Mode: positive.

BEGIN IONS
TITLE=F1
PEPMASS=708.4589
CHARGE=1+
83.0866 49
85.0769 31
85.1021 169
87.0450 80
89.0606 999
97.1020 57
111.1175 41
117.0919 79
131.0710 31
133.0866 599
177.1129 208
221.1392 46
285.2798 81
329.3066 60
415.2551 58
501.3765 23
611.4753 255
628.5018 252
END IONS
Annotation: Ion C32H70NO13S+, likely [M+NH4]+ of C32H66O13S; structure open. Likely class: Organic sulfuric acids and derivatives. Confidence 0.86. Elutes at 9.8 min.
Fragment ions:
  m/z 83.0866 C6H11+
  m/z 85.1021 C6H13+
  m/z 87.0450 C4H7O2+
  m/z 89.0606 C4H9O2+
  m/z 97.1020 C7H13+
  m/z 111.1175 C8H15+
  m/z 117.0919 C6H13O2+
  m/z 133.0866 C6H13O3+
  m/z 177.1129 C8H17O4+
  m/z 221.1392 C10H21O5+
  m/z 285.2798 C18H37O2+
  m/z 329.3066 C20H41O3+
  m/z 415.2551 C18H39O10+
  m/z 611.4753 C32H67O10+
Possible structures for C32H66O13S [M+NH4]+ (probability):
  CCCCCCCCCCCCCCOCCOCCOCCOCCOCCOCCOCCOCCOCCOS(=O)(=O)O 50%
  not listed 50%

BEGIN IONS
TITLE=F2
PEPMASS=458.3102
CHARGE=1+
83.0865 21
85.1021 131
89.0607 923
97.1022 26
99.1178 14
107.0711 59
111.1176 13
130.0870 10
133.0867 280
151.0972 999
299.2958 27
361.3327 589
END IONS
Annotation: Tentative formulas, best first: C22H45NNaO7+, score 0.28. Fragments with one fitting formula: 133.0867 C6H13O3+, 107.0711 C4H11O3+, 89.0607 C4H9O2+, 85.1021 C6H13+. Elutes at 9.8 min.

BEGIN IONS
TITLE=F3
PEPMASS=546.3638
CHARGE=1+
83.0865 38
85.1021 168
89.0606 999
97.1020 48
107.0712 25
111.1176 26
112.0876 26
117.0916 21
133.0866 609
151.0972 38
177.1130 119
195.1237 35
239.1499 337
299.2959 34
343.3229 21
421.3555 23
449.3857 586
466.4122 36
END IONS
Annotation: Fragments with one fitting formula: 133.0866 C6H13O3+, 89.0606 C4H9O2+, 85.1021 C6H13+. Elutes at 9.8 min.

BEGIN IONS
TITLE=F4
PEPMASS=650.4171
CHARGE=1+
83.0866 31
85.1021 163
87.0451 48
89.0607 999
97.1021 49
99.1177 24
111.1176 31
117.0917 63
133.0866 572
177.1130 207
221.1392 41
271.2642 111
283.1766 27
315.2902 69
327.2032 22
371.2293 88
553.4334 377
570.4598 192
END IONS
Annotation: [M+NH4]+ of C29H60O12S; a weak lead is CCCCCCCCCCCCCOCCOCCOCCOCCOCCOCCOCCOCCOS(=O)(=O)O or something close to it. Likely class: Organic sulfuric acids and derivatives. Confidence 0.51. Elutes at 9.8 min.
Fragment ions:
  m/z 85.1021 C6H13+
  m/z 87.0451 C4H7O2+
  m/z 89.0607 C4H9O2+
  m/z 97.1021 C7H13+
  m/z 117.0917 C6H13O2+
  m/z 133.0866 C6H13O3+
  m/z 177.1130 C8H17O4+
  m/z 221.1392 C10H21O5+
  m/z 271.2642 C17H35O2+
  m/z 315.2902 C19H39O3+
  m/z 371.2293 C16H35O9+
  m/z 553.4334 C29H61O9+
Possible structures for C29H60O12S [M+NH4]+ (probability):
  CCCCCCCCCCCCCOCCOCCOCCOCCOCCOCCOCCOCCOS(=O)(=O)O 40%
  not listed 60%

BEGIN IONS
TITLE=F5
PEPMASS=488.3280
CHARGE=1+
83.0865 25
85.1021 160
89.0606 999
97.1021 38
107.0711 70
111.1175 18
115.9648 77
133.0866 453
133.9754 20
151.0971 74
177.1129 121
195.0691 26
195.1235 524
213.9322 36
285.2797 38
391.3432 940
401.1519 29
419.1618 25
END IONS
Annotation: Likely CCCCCCCCCCCCCCOCCOCCOCCOCCOS(=O)(=O)O or a close isomer (C22H46O8S, [M+NH4]+). Likely class: Organic sulfuric acids and derivatives. Confidence 0.74. Elutes at 9.8 min.
Fragment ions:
  m/z 85.1021 C6H13+
  m/z 89.0606 C4H9O2+
  m/z 107.0711 C4H11O3+
  m/z 133.0866 C6H13O3+
  m/z 151.0971 C6H15O4+
  m/z 177.1129 C8H17O4+
  m/z 195.1235 C8H19O5+
  m/z 391.3432 C22H47O5+
Possible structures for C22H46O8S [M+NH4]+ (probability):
  CCCCCCCCCCCCCCOCCOCCOCCOCCOS(=O)(=O)O 74%
  not listed 26%

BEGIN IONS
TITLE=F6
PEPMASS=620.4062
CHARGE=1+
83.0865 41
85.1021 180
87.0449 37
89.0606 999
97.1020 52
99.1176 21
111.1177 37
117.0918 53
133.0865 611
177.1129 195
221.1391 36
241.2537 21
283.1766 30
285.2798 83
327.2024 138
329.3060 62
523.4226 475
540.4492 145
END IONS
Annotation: Likely CCCCCCCCCCCCCCOCCOCCOCCOCCOCCOCCOCCOS(=O)(=O)O or a close isomer (C28H58O11S, [M+NH4]+). Likely class: Organic sulfuric acids and derivatives. Confidence 0.72. Elutes at 9.8 min.
Fragment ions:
  m/z 83.0865 C6H11+
  m/z 85.1021 C6H13+
  m/z 89.0606 C4H9O2+
  m/z 97.1020 C7H13+
  m/z 117.0918 C6H13O2+
  m/z 133.0865 C6H13O3+
  m/z 177.1129 C8H17O4+
  m/z 285.2798 C18H37O2+
  m/z 327.2024 C14H31O8+
  m/z 329.3060 C20H41O3+
  m/z 523.4226 C28H59O8+
Possible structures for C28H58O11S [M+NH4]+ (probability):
  CCCCCCCCCCCCCCOCCOCCOCCOCCOCCOCCOCCOS(=O)(=O)O 72%
  not listed 28%

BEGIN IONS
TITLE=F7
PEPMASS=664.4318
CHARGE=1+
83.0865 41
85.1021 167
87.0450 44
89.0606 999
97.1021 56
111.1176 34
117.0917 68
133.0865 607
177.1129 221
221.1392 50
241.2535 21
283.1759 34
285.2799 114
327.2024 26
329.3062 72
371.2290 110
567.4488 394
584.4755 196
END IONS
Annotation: [M+NH4]+ of C30H62O12S; a weak lead is CCCCCCCCCCCCCCOCCOCCOCCOCCOCCOCCOCCOCCOS(=O)(=O)O or something close to it. Likely class: Organic sulfuric acids and derivatives. Confidence 0.70. Elutes at 9.9 min.
Fragment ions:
  m/z 83.0865 C6H11+
  m/z 85.1021 C6H13+
  m/z 87.0450 C4H7O2+
  m/z 89.0606 C4H9O2+
  m/z 97.1021 C7H13+
  m/z 117.0917 C6H13O2+
  m/z 133.0865 C6H13O3+
  m/z 177.1129 C8H17O4+
  m/z 221.1392 C10H21O5+
  m/z 285.2799 C18H37O2+
  m/z 329.3062 C20H41O3+
  m/z 371.2290 C16H35O9+
  m/z 567.4488 C30H63O9+
Possible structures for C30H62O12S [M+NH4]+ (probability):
  CCCCCCCCCCCCCCOCCOCCOCCOCCOCCOCCOCCOCCOS(=O)(=O)O 70%
  not listed 30%

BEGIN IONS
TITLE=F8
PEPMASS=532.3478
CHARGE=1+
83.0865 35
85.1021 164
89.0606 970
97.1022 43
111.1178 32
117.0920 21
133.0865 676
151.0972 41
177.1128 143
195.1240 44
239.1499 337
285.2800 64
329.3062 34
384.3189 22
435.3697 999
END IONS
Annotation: Tentative formulas, best first: C25H51NNaO9+, score 0.30. Fragments with one fitting formula: 133.0865 C6H13O3+, 89.0606 C4H9O2+, 85.1021 C6H13+. Elutes at 9.9 min.

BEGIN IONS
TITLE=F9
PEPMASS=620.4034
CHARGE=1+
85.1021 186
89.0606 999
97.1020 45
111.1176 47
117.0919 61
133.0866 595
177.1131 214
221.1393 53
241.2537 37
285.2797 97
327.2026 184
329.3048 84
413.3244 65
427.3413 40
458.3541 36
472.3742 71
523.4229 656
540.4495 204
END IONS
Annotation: Likely CCCCCCCCCCCCCCOCCOCCOCCOCCOCCOCCOCCOS(=O)(=O)O or a close isomer (C28H58O11S, [M+NH4]+). Likely class: Organic sulfuric acids and derivatives. Confidence 0.72. Elutes at 9.9 min.
Fragment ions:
  m/z 85.1021 C6H13+
  m/z 89.0606 C4H9O2+
  m/z 97.1020 C7H13+
  m/z 111.1176 C8H15+
  m/z 117.0919 C6H13O2+
  m/z 133.0866 C6H13O3+
  m/z 177.1131 C8H17O4+
  m/z 221.1393 C10H21O5+
  m/z 285.2797 C18H37O2+
  m/z 327.2026 C14H31O8+
  m/z 523.4229 C28H59O8+
Possible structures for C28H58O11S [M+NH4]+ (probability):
  CCCCCCCCCCCCCCOCCOCCOCCOCCOCCOCCOCCOS(=O)(=O)O 72%
  not listed 28%

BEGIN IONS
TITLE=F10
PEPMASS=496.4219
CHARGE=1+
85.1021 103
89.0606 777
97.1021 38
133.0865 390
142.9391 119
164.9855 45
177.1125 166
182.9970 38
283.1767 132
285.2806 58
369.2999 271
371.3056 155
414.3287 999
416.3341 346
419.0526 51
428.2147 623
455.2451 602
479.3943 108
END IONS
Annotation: Ion formula probably C26H58NO7+. Elutes at 9.9 min.

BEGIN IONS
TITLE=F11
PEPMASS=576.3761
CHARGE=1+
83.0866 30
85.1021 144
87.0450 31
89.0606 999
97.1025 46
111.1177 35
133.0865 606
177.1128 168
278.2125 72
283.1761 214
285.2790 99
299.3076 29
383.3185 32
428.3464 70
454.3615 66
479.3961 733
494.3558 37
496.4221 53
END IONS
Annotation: Fragments with one fitting formula: 133.0865 C6H13O3+, 89.0606 C4H9O2+, 85.1021 C6H13+. Elutes at 9.9 min.

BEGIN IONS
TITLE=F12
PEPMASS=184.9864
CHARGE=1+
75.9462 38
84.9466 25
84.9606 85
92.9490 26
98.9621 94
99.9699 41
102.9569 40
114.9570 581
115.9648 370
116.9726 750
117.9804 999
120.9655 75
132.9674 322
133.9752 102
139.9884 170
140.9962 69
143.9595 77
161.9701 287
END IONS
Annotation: Likely inorganic or metal-containing ion. Confidence 0.80. Elutes at 9.9 min.

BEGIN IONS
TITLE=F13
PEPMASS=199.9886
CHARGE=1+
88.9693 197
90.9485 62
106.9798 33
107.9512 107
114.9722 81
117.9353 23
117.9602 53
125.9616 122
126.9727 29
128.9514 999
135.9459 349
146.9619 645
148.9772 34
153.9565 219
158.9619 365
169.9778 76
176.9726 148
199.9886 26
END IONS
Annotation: Likely inorganic or metal-containing ion. Confidence 0.80. Elutes at 10.0 min.

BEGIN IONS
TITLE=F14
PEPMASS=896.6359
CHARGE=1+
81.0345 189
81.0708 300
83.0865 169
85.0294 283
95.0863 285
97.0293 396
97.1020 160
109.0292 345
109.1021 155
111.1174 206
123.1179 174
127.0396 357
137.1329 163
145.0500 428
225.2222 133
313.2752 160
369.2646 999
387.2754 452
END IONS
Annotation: Ion C46H90NO15+, likely [M+NH4]+ of C46H86O15; structure open. Confidence 0.87. Elutes at 10.0 min.
Fragment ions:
  m/z 81.0345 C5H5O+
  m/z 81.0708 C6H9+
  m/z 83.0865 C6H11+
  m/z 85.0294 C4H5O2+
  m/z 95.0863 C7H11+
  m/z 97.0293 C5H5O2+
  m/z 97.1020 C7H13+
  m/z 109.0292 C6H5O2+
  m/z 109.1021 C8H13+
  m/z 111.1174 C8H15+
  m/z 123.1179 C9H15+
  m/z 127.0396 C6H7O3+
  m/z 137.1329 C10H17+
  m/z 145.0500 C6H9O4+
  m/z 225.2222 C15H29O+
  m/z 313.2752 C19H37O3+
  m/z 369.2646 C21H37O5+
  m/z 387.2754 C21H39O6+

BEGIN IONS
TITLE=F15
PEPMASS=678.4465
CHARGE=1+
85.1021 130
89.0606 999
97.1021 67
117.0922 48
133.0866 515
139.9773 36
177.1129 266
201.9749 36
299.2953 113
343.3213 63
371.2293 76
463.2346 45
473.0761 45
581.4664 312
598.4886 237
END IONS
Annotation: Ion C31H68NO12S+, likely [M+NH4]+ of C31H64O12S; structure open. Confidence 0.76. Elutes at 10.0 min.
Fragment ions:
  m/z 85.1021 C6H13+
  m/z 89.0606 C4H9O2+
  m/z 97.1021 C7H13+
  m/z 117.0922 C6H13O2+
  m/z 133.0866 C6H13O3+
  m/z 177.1129 C8H17O4+
  m/z 299.2953 C19H39O2+
  m/z 343.3213 C21H43O3+
  m/z 371.2293 C16H35O9+
  m/z 581.4664 C31H65O9+
Possible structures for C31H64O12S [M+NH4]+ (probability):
  CCCCCCCCCCCCCCCOCCOCCOCCOCCOCCOCCOCCOCCOS(=O)(=O)O (in silico) 17%
  not listed 83%

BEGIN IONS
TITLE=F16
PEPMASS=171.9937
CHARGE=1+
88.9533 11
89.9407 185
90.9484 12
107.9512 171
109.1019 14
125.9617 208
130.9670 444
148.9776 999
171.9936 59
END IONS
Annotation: Likely inorganic or metal-containing ion. Confidence 0.80. Elutes at 10.0 min.

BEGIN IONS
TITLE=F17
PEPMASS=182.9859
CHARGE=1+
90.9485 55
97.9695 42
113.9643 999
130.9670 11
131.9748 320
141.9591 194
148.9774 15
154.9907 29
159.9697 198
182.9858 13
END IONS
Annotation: Likely inorganic or metal-containing ion. Confidence 0.80. Elutes at 10.0 min.

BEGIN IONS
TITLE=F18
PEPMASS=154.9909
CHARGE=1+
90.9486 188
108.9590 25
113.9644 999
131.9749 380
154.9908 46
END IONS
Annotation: Likely inorganic or metal-containing ion. Confidence 0.80. Elutes at 10.0 min.

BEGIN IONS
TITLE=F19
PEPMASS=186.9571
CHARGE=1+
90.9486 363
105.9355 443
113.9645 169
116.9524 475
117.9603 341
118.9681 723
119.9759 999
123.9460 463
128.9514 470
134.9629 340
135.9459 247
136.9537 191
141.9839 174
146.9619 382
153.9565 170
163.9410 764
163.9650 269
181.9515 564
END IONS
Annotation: Likely inorganic or metal-containing ion. Confidence 0.80. Elutes at 10.0 min.

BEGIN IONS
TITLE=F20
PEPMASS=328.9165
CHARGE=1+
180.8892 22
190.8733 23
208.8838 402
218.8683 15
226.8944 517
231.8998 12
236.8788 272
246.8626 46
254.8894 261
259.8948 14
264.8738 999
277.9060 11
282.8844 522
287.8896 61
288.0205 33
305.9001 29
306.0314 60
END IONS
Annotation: Likely inorganic or metal-containing ion. Confidence 0.80. Elutes at 10.1 min.

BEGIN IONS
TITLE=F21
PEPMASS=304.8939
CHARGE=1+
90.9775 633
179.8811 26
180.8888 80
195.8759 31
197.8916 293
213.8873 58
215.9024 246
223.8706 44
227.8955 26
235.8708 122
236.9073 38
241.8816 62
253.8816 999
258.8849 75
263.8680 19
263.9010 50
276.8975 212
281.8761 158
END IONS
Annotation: Likely inorganic or metal-containing ion. Confidence 0.80. Elutes at 10.1 min.

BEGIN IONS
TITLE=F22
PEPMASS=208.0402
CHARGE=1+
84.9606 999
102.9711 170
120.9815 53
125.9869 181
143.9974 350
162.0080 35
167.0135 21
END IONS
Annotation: Probably not a sample metabolite as such: calcium adduct ion, CaC7H10N3O2+. Confidence 0.80. Elutes at 10.1 min.

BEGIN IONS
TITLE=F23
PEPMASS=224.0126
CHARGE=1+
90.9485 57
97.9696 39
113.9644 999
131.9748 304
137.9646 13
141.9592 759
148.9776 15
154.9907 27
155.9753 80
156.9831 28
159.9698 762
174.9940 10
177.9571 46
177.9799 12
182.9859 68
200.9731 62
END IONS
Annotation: Likely inorganic or metal-containing ion. Confidence 0.80. Elutes at 10.1 min.

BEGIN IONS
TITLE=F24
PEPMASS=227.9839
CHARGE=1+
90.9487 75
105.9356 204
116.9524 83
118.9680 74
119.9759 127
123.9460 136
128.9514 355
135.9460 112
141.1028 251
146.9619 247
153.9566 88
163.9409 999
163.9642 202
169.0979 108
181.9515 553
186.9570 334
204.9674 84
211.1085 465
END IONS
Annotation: Likely inorganic or metal-containing ion. Confidence 0.80. Elutes at 10.1 min.

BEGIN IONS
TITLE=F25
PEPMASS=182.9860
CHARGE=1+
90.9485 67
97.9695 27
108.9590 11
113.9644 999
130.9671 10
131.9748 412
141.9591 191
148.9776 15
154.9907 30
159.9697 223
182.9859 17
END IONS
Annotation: Likely inorganic or metal-containing ion. Confidence 0.80. Elutes at 10.1 min.

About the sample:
The study covers: Epicoccum, Bacillus
Instrument: Q Exactive
Preparation in this study: Crude extracts of 1 L cultures grown for 1 week; analysed on a Q Exactive mass spectrometer.
Study design: Crude extracts of fungal and bacterial strains isolated from citrus trees under high citrus greening (HLB) pressure were profiled by LC-MS. All strains inhibited Liberibacter crescens in vitro. The design has no replicated comparison groups.
Sample metadata: material: crude extract of culture; time: 1 week
Dataset: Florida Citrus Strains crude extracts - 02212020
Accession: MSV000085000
